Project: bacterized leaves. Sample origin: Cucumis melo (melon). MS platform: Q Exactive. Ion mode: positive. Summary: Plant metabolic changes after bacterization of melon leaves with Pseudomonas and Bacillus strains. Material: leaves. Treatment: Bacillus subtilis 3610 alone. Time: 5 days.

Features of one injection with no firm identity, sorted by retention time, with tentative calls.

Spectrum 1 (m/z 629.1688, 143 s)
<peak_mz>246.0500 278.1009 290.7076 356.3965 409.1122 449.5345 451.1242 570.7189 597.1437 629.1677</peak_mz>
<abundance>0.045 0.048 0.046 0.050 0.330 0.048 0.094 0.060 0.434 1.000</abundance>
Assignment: Best ion formula, uncertain: C25H34NaO17+.
Assigned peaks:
m/z 629.1677 C25H34NaO17+ (precursor)
m/z 597.1437 C24H30NaO16+ (CH4O lost)
m/z 451.1242 C21H23O11+
m/z 246.0500 C11H11NaO5+•

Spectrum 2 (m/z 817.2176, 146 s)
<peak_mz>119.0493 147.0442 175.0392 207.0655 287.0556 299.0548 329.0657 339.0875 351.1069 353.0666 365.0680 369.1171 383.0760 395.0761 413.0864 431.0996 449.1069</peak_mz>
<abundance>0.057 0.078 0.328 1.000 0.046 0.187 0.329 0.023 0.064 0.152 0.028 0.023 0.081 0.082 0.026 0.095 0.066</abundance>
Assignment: [M+H]+ of C38H40O20; a weak lead is 7-O-(6-sinapoylglucosyl)isoorientin, COc1cc(C=CC(=O)OCC2OC(Oc3cc4oc(-c5ccc(O)c(O)c5)cc(=O)c4c(O)c3C3OC(CO)C(O)C(O)C3O)C(O)C(O)C2O)cc(OC)c1O or something close to it.
Assigned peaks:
m/z 449.1069 C21H21O11+
m/z 431.0996 C21H19O10+
m/z 395.0761 C21H15O8+
m/z 383.0760 C20H15O8+
m/z 353.0666 C19H13O7+
m/z 351.1069 C17H19O8+
m/z 329.0657 C17H13O7+
m/z 299.0548 C16H11O6+
m/z 287.0556 C15H11O6+
m/z 207.0655 C11H11O4+
m/z 175.0392 C10H7O3+
m/z 147.0442 C9H7O2+
m/z 119.0493 C8H7O+
Possible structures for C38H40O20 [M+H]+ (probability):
27% 7-O-(6-sinapoylglucosyl)isoorientin, COc1cc(C=CC(=O)OCC2OC(Oc3cc4oc(-c5ccc(O)c(O)c5)cc(=O)c4c(O)c3C3OC(CO)C(O)C(O)C3O)C(O)C(O)C2O)cc(OC)c1O
73% other

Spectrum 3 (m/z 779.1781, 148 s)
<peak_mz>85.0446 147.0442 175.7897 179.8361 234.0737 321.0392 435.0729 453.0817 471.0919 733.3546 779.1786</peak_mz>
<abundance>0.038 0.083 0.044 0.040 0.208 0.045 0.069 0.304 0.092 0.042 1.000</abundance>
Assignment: [M+Na]+ of C36H36O18; a weak lead is Isovitexin 7-O-(6'''-caffeoyl)-glucopyranoside, O=C(C=Cc1ccc(O)c(O)c1)OCC1OC(Oc2cc3oc(-c4ccc(O)cc4)cc(=O)c3c(O)c2C2OC(CO)C(O)C(O)C2O)C(O)C(O)C1O or something close to it. Likely class: Flavonoids. A better scan would help confirm this.
Assigned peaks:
m/z 779.1786 C36H36NaO18+ (precursor)
m/z 435.0729 C23H15O9+
m/z 147.0442 C9H7O2+
Possible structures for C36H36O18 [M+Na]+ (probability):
11% Isovitexin 7-O-(6'''-caffeoyl)-glucopyranoside, O=C(C=Cc1ccc(O)c(O)c1)OCC1OC(Oc2cc3oc(-c4ccc(O)cc4)cc(=O)c3c(O)c2C2OC(CO)C(O)C(O)C2O)C(O)C(O)C1O
5% O=C(C=Cc1ccc(O)c(O)c1)OCC1OC(OC2C(c3c(O)cc4oc(-c5ccc(O)cc5)cc(=O)c4c3O)OC(CO)C(O)C2O)C(O)C(O)C1O
84% other

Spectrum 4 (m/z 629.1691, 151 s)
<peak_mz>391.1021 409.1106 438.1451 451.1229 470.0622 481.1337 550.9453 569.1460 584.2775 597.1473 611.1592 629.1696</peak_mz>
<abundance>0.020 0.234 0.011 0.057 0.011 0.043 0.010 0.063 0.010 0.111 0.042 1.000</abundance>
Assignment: C25H34NaO17+; most likely C25H34O17 as [M+Na]+. No structure assigned.
Assigned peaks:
m/z 629.1696 C25H34NaO17+ (precursor)
m/z 611.1592 C25H32NaO16+ (H2O lost)
m/z 409.1106 C17H22NaO10+

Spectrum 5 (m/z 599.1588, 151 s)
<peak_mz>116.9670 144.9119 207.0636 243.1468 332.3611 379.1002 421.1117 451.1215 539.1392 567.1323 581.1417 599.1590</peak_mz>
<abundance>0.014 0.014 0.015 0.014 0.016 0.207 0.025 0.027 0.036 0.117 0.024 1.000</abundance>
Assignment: C24H32NaO16+; most likely C24H32O16 as [M+Na]+. No structure assigned.
Assigned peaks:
m/z 599.1590 C24H32NaO16+ (precursor)
m/z 567.1323 C23H28NaO15+ (CH4O lost)
m/z 451.1215 C19H24NaO11+
m/z 421.1117 C18H22NaO10+
m/z 379.1002 C16H20NaO9+
m/z 207.0636 C9H12NaO4+

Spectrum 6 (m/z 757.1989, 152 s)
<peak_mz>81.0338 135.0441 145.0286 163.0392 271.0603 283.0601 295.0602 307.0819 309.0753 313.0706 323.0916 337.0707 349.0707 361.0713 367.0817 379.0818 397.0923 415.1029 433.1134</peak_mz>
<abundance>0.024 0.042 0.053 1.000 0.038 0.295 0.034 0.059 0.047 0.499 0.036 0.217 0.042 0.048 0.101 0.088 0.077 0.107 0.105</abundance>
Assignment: [M+H]+ of C36H36O18; a weak lead is O=C(C=Cc1ccc(O)c(O)c1)OCC1OC(OC2C(c3c(O)cc4oc(-c5ccc(O)cc5)cc(=O)c4c3O)OC(CO)C(O)C2O)C(O)C(O)C1O or something close to it.
Assigned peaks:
m/z 433.1134 C21H21O10+
m/z 415.1029 C21H19O9+
m/z 397.0923 C21H17O8+
m/z 379.0818 C21H15O7+
m/z 367.0817 C20H15O7+
m/z 361.0713 C21H13O6+
m/z 349.0707 C20H13O6+
m/z 337.0707 C19H13O6+
m/z 313.0706 C17H13O6+
m/z 309.0753 C18H13O5+
m/z 307.0819 C15H15O7+
m/z 283.0601 C16H11O5+
m/z 163.0392 C9H7O3+
m/z 145.0286 C9H5O2+
m/z 135.0441 C8H7O2+
Possible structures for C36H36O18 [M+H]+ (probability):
23% O=C(C=Cc1ccc(O)c(O)c1)OCC1OC(OC2C(c3c(O)cc4oc(-c5ccc(O)cc5)cc(=O)c4c3O)OC(CO)C(O)C2O)C(O)C(O)C1O
8% Isovitexin 7-O-(6'''-caffeoyl)-glucopyranoside, O=C(C=Cc1ccc(O)c(O)c1)OCC1OC(Oc2cc3oc(-c4ccc(O)cc4)cc(=O)c3c(O)c2C2OC(CO)C(O)C(O)C2O)C(O)C(O)C1O
69% other

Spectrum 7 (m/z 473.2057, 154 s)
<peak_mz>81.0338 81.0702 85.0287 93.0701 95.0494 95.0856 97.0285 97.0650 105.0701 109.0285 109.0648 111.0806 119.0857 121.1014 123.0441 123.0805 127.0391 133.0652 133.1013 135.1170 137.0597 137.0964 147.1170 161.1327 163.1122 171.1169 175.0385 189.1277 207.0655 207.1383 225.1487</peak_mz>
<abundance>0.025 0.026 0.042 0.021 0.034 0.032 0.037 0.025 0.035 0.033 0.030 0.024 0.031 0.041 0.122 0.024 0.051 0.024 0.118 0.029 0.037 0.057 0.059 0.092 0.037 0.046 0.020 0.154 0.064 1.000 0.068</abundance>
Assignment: Tentative formulas, best first: C26H30N2NaO5+ (score 0.10, explains 100%). By mass alone: 161.1327 C12H17+, 147.1170 C11H15+, 137.0964 C9H13O+, 133.1013 C10H13+, 127.0391 C6H7O3+, 123.0441 C7H7O2+.

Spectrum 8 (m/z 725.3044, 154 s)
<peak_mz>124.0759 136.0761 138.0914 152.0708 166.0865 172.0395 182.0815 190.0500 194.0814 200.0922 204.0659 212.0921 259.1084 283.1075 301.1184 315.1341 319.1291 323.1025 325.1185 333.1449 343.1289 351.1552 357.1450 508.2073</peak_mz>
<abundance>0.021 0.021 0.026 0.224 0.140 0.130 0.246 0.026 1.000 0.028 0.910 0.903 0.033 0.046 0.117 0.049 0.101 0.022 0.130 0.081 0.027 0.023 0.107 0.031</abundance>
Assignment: Tentative formulas, best first: C36H45N4O12+ (score 0.10, explains 100%). By mass alone: 152.0708 C8H10NO2+.
